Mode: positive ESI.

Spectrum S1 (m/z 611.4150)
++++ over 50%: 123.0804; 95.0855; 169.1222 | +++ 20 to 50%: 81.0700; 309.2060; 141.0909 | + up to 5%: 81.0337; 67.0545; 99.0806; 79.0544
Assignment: Best ion formula, uncertain: C34H59O9+. Estimated probability 0.54. tR 7.5 min.
Assigned peaks: 81.0337 C5H5O+; 81.0700 C6H9+; 95.0855 C7H11+; 123.0804 C8H11O+; 141.0909 C8H13O2+; 169.1222 C10H17O2+; 309.2060 C18H29O4+
Candidates, with the chance of each: 8% CCCCCC#CC(=O)OCC(C)OCC(C)OCC(C)OCC(C)OCC(C)OCC(C)OC(=O)C#CCCCCC as [M+H]+; 4% CCC(C(=O)C(C)C(O)C(C)C1OC(CC(=O)OO)C(C)CC1C)C1OC(C)(C2(O)OC(CC)(C(O)CC)CC2C)CC1C as [M+H-H2O]+; 88% other

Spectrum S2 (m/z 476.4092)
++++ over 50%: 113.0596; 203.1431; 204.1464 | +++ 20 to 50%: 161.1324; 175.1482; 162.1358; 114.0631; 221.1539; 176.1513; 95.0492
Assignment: Best ion formula, uncertain: C30H54NO3+. This spectrum alone may not be enough to confirm it. Estimated probability 0.55. tR 7.5 min.
Assigned peaks: 95.0492 C6H7O+; 113.0596 C6H9O2+; 161.1324 C12H17+; 175.1482 C13H19+; 203.1431 C14H19O+; 221.1539 C14H21O2+

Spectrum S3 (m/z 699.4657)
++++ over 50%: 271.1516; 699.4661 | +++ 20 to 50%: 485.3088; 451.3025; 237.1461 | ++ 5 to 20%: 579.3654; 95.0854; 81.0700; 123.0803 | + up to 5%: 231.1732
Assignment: Low-mass fragments fit 123.0803 C8H11O+, 95.0854 C7H11+, 81.0700 C6H9+. Formula: undetermined. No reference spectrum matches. tR 7.4 min.

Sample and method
Source given for the study: environmental samples
Acquired on: Q Exactive
Preparation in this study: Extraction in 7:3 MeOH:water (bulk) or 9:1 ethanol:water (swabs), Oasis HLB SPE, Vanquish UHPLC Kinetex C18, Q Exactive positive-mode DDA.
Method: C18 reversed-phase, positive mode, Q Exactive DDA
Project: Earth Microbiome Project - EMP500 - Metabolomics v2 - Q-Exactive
